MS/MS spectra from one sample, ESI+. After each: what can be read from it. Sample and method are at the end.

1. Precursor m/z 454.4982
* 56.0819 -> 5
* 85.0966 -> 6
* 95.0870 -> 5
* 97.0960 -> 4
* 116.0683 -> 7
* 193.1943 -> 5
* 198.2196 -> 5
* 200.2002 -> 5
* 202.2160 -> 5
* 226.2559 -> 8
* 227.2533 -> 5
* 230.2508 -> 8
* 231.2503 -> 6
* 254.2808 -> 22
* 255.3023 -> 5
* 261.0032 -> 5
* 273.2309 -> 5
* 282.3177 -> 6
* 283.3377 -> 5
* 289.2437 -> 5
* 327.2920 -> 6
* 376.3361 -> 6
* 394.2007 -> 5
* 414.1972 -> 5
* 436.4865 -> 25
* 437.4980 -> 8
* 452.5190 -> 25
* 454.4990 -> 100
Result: Best ion formula, uncertain: C30H64NO+. Retention 672 s.

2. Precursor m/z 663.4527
* 125.0791 -> 5
* 252.2704 -> 5
* 264.2676 -> 7
* 282.2816 -> 6
* 299.7461 -> 4
* 383.1405 -> 6 C22H24O4P+
* 439.2018 -> 20 C26H32O4P+
* 440.2067 -> 12
* 495.2655 -> 100 C30H40O4P+
* 495.3289 -> 6
* 496.2675 -> 35
* 497.2591 -> 4
* 551.3271 -> 67 C34H48O4P+
* 552.3316 -> 19
* 553.3356 -> 11
* 607.3866 -> 49
* 608.3940 -> 17
* 645.6057 -> 4
* 660.6354 -> 12
* 661.6466 -> 5
* 663.4546 -> 21 C42H64O4P+ precursor
Result: [M+H]+ of C42H63O4P; a weak lead is Tris(2,4-di-tert-butylphenyl)phosphate, CC(C)(C)c1ccc(OP(=O)(Oc2ccc(C(C)(C)C)cc2C(C)(C)C)Oc2ccc(C(C)(C)C)cc2C(C)(C)C)c(C(C)(C)C)c1 or something close to it. This scan alone may not settle the call. Estimated probability 0.69. Retention 698 s.
Chance of each structure for C42H63O4P [M+H]+: Tris(2,4-di-tert-butylphenyl)phosphate, CC(C)(C)c1ccc(OP(=O)(Oc2ccc(C(C)(C)C)cc2C(C)(C)C)Oc2ccc(C(C)(C)C)cc2C(C)(C)C)c(C(C)(C)C)c1: 0.46 | tris(2,6-ditert-butylphenyl) phosphate, CC(C)(C)c1cccc(C(C)(C)C)c1OP(=O)(Oc1c(C(C)(C)C)cccc1C(C)(C)C)Oc1c(C(C)(C)C)cccc1C(C)(C)C: 0.04 | other: 0.50

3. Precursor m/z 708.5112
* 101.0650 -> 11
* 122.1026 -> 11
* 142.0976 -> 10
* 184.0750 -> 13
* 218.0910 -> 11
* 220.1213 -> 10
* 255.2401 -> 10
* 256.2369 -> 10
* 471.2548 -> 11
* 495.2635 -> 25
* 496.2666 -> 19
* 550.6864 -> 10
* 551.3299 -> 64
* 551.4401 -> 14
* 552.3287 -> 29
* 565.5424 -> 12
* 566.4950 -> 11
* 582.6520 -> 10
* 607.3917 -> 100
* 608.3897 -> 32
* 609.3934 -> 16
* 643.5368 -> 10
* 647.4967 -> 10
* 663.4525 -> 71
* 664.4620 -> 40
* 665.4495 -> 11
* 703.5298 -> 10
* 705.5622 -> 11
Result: Mass differences fit C2H7N to 663.4525. Fragments with one fitting formula: 142.0976 C6H12N3O+. No confident formula. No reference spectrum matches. Retention 691 s.

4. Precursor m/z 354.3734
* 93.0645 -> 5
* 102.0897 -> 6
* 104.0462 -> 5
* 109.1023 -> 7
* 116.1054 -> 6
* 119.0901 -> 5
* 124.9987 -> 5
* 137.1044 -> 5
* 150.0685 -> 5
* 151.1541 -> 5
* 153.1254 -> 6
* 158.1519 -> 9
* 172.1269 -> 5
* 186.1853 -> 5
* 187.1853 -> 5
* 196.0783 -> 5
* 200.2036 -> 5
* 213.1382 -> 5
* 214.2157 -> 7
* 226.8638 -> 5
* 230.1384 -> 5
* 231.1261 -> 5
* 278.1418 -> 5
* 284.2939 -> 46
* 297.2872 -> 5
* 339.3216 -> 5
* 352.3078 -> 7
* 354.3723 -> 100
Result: Likely amylamine-C18:0, CCCCCCCCCCCCCCCCCC(=O)NCCCCC or a close isomer (C23H47NO, [M+H]+). Retention 627 s.

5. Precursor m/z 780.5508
* 86.0956 -> 9 C5H12N+
* 101.0571 -> 8
* 111.1237 -> 6
* 113.1296 -> 6
* 146.9812 -> 49
* 184.0728 -> 100
* 185.0751 -> 8
* 190.1287 -> 7
* 214.1578 -> 7
* 237.2835 -> 6
* 264.2692 -> 16 C18H34N+
* 311.2813 -> 8
* 356.0820 -> 7
* 357.2782 -> 7 C24H37O2+
* 575.4977 -> 10
* 577.5097 -> 7
* 597.4785 -> 17
* 599.5023 -> 10 C39H67O4+
* 600.5155 -> 10
* 645.5511 -> 7
* 721.4728 -> 26
* 722.0781 -> 7
* 722.4768 -> 15 C40H69NO8P+
* 723.4927 -> 25
* 724.4953 -> 11
* 776.6285 -> 7
* 777.6497 -> 7
* 780.5489 -> 31 C44H79NO8P+ precursor
Result: Ion C44H79NO8P+, likely [M+H]+ of C44H78NO8P; structure open. Estimated probability 0.75. Retention 678 s.

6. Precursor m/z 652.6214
* 95.0855 -> 5 C7H11+
* 99.9331 -> 5
* 109.1024 -> 4
* 135.1171 -> 5 C10H15+
* 159.0909 -> 5
* 193.9161 -> 4
* 252.2717 -> 16
* 253.2671 -> 9
* 264.2686 -> 100 C18H34N+
* 264.3126 -> 5
* 265.2732 -> 24
* 278.2813 -> 4
* 282.2811 -> 16
* 283.2729 -> 6
* 312.1973 -> 5
* 337.1503 -> 4
* 370.3587 -> 6
* 405.3889 -> 4
* 571.2885 -> 4
* 604.6109 -> 7
* 616.6036 -> 9 C41H78NO2+
* 617.6053 -> 4
* 618.6041 -> 4
* 632.6328 -> 9
* 634.5853 -> 5
* 634.6308 -> 8
* 635.6186 -> 6
* 650.3984 -> 4
Result: Ion C41H82NO4+, likely [M+H]+ of C41H81NO4; structure open. Estimated probability 0.75. Retention 673 s.

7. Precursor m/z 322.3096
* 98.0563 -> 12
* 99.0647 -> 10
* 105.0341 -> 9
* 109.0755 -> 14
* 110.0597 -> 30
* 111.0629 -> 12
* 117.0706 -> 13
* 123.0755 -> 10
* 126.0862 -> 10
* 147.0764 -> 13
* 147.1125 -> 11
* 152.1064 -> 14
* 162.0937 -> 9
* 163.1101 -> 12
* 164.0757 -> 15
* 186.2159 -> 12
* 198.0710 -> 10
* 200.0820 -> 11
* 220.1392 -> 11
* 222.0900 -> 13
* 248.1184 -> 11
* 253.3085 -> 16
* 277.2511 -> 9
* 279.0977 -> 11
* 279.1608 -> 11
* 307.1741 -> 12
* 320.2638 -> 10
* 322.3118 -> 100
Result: Mass differences fit C2H7N to 277.2511. Fragments with one fitting formula: 117.0706 C9H9+, 109.0755 C6H9N2+. No confident formula. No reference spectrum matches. Retention 679 s.

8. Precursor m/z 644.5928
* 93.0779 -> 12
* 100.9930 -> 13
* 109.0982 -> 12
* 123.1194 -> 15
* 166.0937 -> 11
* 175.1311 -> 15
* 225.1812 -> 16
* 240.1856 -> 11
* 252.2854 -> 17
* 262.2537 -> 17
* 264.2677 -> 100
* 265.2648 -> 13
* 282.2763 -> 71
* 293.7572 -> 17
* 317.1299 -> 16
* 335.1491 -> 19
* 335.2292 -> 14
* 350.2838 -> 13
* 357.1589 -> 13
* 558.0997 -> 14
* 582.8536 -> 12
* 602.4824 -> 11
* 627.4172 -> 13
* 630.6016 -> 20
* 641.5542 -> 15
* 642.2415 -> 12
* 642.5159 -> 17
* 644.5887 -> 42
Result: Best ion formula, uncertain: C40H79NNaO3+. Another ion of the same compound would help confirm this. Retention 711 s.

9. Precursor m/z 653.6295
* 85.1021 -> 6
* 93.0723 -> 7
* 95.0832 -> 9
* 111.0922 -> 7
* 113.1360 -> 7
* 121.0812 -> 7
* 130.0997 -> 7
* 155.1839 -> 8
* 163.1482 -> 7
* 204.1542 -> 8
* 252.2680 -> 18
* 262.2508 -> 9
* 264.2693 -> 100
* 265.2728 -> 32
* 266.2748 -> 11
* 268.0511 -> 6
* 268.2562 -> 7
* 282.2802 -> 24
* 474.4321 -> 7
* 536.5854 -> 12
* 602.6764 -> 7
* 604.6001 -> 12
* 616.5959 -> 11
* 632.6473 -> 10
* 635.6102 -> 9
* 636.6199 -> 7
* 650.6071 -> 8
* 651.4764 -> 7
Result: Best ion formula, uncertain: C41H82NO4+. The selected precursor is its M+1 isotope peak. Estimated probability 0.63. Retention 678 s.

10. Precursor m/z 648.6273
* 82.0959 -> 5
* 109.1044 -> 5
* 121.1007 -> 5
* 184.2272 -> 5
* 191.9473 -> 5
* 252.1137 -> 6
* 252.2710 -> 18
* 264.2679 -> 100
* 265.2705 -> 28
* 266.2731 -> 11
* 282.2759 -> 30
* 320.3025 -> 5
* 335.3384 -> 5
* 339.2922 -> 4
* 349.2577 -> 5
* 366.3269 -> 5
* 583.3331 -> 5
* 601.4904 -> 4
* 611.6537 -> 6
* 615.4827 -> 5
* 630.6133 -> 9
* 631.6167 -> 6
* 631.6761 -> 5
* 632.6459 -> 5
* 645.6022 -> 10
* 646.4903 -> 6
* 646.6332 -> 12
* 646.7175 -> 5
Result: Ion C42H82NO3+, likely [M+H]+ of C42H81NO3; structure open. Retention 706 s.

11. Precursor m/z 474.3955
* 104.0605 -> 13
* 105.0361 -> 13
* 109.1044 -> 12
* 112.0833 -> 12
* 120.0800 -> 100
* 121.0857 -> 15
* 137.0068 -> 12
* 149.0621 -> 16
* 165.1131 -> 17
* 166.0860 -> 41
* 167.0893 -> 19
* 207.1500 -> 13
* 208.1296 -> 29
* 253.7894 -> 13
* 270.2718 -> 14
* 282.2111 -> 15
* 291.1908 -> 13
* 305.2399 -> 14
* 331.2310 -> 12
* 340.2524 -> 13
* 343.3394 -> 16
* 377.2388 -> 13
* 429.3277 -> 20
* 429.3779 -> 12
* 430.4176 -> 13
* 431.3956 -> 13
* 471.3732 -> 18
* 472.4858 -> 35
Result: Ion C30H52NO3+, likely [M+H]+ of C30H51NO3; structure open. Some main peaks are unassigned, so the spectrum may be mixed. Retention 642 s.

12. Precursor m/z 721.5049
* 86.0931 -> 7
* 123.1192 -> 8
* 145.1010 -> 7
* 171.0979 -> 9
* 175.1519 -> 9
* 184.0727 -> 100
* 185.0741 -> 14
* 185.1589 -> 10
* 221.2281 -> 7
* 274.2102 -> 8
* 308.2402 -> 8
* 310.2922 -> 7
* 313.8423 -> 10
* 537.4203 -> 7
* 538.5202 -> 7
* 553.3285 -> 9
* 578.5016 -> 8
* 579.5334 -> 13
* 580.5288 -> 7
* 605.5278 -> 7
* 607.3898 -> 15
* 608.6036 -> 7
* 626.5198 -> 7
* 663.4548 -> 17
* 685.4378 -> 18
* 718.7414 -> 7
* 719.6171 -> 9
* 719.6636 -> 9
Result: Fragments with one fitting formula: 145.1010 C11H13+. No confident formula. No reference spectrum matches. Retention 692 s.

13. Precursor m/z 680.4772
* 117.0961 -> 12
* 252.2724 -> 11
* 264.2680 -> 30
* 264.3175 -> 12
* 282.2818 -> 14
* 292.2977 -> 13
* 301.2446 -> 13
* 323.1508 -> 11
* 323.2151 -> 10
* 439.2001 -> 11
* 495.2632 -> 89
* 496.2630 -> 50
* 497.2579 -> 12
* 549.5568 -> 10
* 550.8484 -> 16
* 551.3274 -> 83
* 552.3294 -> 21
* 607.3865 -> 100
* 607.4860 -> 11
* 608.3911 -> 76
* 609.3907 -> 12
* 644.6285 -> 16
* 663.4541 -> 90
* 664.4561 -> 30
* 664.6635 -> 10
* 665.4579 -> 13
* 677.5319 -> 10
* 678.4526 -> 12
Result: Best ion formula, uncertain: C42H67NO4P+. This scan alone may not settle the call. Retention 693 s.

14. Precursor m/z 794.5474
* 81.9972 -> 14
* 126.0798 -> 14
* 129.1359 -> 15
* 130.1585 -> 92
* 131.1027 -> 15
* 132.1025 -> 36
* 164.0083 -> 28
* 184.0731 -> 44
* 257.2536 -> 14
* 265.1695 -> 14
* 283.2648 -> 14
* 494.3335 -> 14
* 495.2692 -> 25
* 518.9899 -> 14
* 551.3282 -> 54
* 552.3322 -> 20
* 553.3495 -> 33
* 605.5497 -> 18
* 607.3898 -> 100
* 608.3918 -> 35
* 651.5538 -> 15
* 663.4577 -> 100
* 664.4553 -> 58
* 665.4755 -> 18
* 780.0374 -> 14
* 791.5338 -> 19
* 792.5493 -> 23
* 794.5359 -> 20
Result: Fragments with one fitting formula: 132.1025 C6H14NO2+, 130.1585 C8H20N+. No confident formula. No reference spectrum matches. Retention 695 s.

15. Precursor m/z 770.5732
* 128.0850 -> 5
* 164.0088 -> 7
* 174.8079 -> 5
* 184.0742 -> 100
* 185.0735 -> 9
* 195.8085 -> 6
* 201.1799 -> 7
* 259.1278 -> 6
* 332.2900 -> 10
* 341.3052 -> 8 C21H41O3+
* 380.3029 -> 7
* 562.5561 -> 7 C37H72NO2+
* 574.5522 -> 6
* 592.5679 -> 8 C38H74NO3+
* 597.4979 -> 7
* 626.5202 -> 7
* 627.5298 -> 28
* 628.5332 -> 14 C40H70NO4+
* 629.5477 -> 22
* 629.6449 -> 6
* 630.5584 -> 11 C37H77NO4P+
* 631.5598 -> 5
* 711.5297 -> 5
* 722.4944 -> 6
* 723.5015 -> 6
* 758.5529 -> 8
* 767.5300 -> 6
* 768.6988 -> 6
Result: Best ion formula, uncertain: C43H81NO8P+. This scan alone may not settle the call. Estimated probability 0.68. Retention 639 s.

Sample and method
Organism listed for the study: Homo sapiens
Mass spectrometer: maXis
Study design: Co-cultures of cystic fibrosis sputum samples with fermented food samples were grown in the WinCF system. Designs include fermented foods alone, sputum alone, sputum with food, and fermented foods at varying pH.
Food sample: FF13
Material: fermented food
Data set: CF Sputum vs. Food
Repository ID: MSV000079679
